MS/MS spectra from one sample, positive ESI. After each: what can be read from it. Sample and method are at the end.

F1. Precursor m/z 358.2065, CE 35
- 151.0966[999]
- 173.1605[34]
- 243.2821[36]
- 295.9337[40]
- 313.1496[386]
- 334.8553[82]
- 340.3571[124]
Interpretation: Losses from the precursor: C2H7N to 313.1496. Ranked ion formulas (unconfirmed): C14H32NO9+, score 0.52. Under C14H32NO9+: fragments: 313.1496 C12H25O9+, 151.0966 C6H15O4+. Elutes at 26.5 min.

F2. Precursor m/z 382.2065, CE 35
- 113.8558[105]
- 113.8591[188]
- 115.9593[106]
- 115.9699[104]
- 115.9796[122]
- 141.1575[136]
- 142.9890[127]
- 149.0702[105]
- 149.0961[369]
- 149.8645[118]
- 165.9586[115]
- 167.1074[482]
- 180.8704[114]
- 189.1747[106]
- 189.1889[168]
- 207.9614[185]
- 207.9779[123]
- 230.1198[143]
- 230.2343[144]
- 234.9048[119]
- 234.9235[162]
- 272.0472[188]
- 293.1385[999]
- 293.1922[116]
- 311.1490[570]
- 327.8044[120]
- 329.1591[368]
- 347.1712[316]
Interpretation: Tentative composition C16H32NO9+. Confidence 0.81. Elutes at 26.6 min.
Peaks: 347.1712 C16H27O8+ loss of H2O + NH3 | 329.1591 C16H25O7+ loss of 2 H2O + NH3 | 311.1490 C16H23O6+ loss of H9NO3 | 293.1385 C16H21O5+ loss of H11NO4 | 167.1074 C10H15O2+ | 149.0961 C10H13O+

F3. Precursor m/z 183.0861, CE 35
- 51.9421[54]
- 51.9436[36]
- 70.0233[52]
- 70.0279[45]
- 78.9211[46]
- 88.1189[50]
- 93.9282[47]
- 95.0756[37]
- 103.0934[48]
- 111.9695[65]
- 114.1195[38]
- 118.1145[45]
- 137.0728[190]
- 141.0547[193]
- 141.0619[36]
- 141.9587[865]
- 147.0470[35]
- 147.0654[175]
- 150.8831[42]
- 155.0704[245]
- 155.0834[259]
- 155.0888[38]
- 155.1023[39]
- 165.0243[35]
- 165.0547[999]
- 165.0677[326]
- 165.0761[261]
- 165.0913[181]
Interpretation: Composition C6H15O6+; not identified further. Much of the strong signal is not assigned to this ion. Elutes at 26.8 min.

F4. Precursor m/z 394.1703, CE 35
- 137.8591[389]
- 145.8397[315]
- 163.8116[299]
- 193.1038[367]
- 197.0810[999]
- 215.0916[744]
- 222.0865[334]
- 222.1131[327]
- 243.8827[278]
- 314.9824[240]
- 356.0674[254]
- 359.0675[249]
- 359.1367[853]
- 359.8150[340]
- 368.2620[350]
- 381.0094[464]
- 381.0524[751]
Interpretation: Tentatively loganic acid, CC1C(O)CC2C(C(=O)O)=COC(OC3OC(CO)C(O)C(O)C3O)C21 or a related isomer (C16H24O10, [M+NH4]+). Much of the strong signal is not assigned to this ion. Elutes at 27.2 min.

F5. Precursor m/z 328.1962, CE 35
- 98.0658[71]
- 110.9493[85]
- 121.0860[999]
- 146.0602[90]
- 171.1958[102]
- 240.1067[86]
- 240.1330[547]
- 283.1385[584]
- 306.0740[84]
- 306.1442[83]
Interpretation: Losses from the precursor: C2H7N to 283.1385. Elutes at 27.5 min.

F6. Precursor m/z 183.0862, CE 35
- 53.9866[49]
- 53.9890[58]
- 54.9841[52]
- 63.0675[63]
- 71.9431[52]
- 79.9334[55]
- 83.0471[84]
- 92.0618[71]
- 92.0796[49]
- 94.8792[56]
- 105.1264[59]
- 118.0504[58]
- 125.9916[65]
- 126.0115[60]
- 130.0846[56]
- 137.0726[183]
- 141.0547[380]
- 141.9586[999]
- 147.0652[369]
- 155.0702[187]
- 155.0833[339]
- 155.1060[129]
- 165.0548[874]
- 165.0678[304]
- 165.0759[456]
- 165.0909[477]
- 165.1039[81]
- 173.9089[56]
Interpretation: Composition C6H15O6+; not identified further. Much of the strong signal is not assigned to this ion. Elutes at 28.0 min.

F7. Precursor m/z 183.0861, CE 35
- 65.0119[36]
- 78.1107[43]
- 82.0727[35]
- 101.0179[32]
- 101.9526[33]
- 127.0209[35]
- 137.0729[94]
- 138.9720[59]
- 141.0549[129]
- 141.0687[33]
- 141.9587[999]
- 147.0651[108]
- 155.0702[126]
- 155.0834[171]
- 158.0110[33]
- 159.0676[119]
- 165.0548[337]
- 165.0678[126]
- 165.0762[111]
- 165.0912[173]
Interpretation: Composition C6H15O6+; not identified further. Much of the strong signal is not assigned to this ion. Elutes at 28.6 min.

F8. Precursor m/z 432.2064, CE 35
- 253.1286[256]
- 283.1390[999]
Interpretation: Ranked ion formulas (unconfirmed): C16H34NO12+, score 0.41. Elutes at 28.8 min.

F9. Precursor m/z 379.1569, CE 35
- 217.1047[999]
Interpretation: Tentative composition C14H28NaO10+. Confidence 0.66. Elutes at 28.9 min.
Peaks: 217.1047 C8H18NaO5+

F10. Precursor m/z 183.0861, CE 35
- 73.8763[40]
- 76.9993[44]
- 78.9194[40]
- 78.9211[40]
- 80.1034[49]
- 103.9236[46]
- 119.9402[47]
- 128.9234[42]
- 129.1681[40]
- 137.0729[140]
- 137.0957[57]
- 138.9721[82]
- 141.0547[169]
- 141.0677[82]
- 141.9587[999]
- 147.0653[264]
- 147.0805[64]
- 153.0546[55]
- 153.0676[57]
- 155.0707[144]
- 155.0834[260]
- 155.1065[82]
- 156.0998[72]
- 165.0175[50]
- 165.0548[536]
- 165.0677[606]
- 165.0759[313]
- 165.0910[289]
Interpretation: Composition C6H15O6+; not identified further. Much of the strong signal is not assigned to this ion. Elutes at 29.6 min.

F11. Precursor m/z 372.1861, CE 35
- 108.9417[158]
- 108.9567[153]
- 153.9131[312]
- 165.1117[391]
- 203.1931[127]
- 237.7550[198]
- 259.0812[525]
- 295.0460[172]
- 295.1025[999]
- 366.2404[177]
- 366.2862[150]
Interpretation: Tentative composition C14H30NO10+. Confidence 0.50. Elutes at 30.1 min.
Chance of each structure for C14H26O10 [M+NH4]+: CC(C)OC1OC(COC2OCC(O)(CO)C2O)C(O)C(O)C1O 22% | CC(C)OC1OC(COC2OCC(O)C(O)C2O)C(O)C(O)C1O 9% | CCCOC1OC(CO)C(O)C(O)C1OC1OCC(O)C(O)C1O 8% | CC(C)OC1OC(COC2OC(CO)C(O)C2O)C(O)C(O)C1O 4% | other 57%
Peaks: 295.1025 C11H19O9+ loss of C3H11NO | 259.0812 C11H15O7+ | 165.1117 C7H17O4+

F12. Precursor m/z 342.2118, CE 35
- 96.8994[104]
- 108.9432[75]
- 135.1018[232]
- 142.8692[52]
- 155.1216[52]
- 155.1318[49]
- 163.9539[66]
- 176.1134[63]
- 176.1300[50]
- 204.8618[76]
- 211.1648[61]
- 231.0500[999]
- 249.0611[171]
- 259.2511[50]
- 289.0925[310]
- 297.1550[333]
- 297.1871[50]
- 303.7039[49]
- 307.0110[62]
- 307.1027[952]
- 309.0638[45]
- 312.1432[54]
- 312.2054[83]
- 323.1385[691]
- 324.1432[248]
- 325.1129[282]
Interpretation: Losses from the precursor: C2H7N to 297.1550. Elutes at 30.2 min.

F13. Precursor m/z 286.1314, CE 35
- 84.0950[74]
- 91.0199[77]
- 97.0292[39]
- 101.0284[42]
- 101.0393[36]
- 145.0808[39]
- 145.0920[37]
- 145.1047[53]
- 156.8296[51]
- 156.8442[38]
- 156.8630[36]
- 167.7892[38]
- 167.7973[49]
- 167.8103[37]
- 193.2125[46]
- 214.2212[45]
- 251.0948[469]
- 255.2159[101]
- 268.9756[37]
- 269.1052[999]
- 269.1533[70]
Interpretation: Losses from the precursor: NH3 to 269.1052, H2O + NH3 to 251.0948. Ranked ion formulas (unconfirmed): C12H21N3O3P+, score 0.10. Elutes at 30.2 min.

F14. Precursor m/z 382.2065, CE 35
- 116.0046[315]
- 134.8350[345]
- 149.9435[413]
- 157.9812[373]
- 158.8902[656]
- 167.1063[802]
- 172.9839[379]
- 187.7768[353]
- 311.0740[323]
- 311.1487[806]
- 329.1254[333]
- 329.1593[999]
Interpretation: Tentative composition C16H32NO9+. Elutes at 30.4 min.

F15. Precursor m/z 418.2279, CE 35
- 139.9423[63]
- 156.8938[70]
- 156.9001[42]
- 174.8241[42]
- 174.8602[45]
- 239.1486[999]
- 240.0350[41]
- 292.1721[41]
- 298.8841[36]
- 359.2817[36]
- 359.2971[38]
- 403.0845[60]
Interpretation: Ranked ion formulas (unconfirmed): C16H36NO11+, score 0.14. Elutes at 30.4 min.

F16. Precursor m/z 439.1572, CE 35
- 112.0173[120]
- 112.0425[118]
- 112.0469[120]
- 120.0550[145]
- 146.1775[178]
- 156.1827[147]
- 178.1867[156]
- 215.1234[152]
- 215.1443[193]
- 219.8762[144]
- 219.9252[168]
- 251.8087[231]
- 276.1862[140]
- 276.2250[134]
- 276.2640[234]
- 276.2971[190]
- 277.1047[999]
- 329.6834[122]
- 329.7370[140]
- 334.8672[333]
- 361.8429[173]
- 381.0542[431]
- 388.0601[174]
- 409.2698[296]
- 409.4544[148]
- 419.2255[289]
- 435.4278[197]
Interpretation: Losses from the precursor: C6H10O5 to 277.1047. Elutes at 30.6 min.

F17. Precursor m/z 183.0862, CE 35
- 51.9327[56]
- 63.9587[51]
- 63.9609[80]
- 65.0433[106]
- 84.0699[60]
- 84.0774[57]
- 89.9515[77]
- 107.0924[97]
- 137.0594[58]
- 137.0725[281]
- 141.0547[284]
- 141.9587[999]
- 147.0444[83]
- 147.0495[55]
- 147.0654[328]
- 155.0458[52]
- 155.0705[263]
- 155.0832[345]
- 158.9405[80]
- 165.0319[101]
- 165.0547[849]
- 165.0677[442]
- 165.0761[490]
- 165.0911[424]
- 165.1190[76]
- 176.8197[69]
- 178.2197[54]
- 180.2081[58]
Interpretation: Composition C6H15O6+; not identified further. Much of the strong signal is not assigned to this ion. Elutes at 31.2 min.

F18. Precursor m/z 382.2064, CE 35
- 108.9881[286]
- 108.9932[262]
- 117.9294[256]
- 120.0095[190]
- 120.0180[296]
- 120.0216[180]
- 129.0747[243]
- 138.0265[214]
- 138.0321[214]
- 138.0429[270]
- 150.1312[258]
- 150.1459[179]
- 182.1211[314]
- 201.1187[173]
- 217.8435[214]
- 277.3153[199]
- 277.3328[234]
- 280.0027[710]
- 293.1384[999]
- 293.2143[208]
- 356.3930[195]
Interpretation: Composition C16H32NO9+; not identified further. This scan alone may not settle the call. Much of the strong signal is not assigned to this ion. Elutes at 31.3 min.

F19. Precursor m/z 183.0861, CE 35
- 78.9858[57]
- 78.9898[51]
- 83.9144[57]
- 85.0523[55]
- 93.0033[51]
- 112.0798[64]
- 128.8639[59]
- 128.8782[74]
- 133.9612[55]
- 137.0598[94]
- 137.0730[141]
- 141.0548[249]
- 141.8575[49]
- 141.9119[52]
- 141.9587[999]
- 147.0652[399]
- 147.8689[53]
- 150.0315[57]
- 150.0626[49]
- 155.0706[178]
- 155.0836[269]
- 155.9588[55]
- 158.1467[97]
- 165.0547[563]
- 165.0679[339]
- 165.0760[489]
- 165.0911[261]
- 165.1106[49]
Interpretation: Composition C6H15O6+; not identified further. Much of the strong signal is not assigned to this ion. Elutes at 31.9 min.

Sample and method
Listed for the study as a whole: Petroselinum crispum, blank sample
Mass spectrometer: LTQ-FT (Thermo Fisher Scientific)
Sample metadata: organism: Petroselinum crispum; treatment: greenhouse grown, 15N labeled; tissue: shoot
Title: LC-MS analysis of parsley
